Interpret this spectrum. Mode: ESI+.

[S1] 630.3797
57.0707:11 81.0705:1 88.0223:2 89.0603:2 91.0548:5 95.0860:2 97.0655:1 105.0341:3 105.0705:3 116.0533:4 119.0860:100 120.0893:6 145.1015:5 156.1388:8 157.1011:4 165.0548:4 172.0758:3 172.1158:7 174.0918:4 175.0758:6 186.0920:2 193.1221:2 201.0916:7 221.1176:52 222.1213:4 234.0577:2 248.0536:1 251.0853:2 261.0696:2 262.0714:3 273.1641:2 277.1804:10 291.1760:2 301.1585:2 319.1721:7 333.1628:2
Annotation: Low-mass fragments fit 119.0860 C9H11+, 57.0707 C4H9+. Eluted at 28.3 min.

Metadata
Source given for the study: environmental samples
Sample: method: amino acid targeted analysis; material: fracking fluid
Project: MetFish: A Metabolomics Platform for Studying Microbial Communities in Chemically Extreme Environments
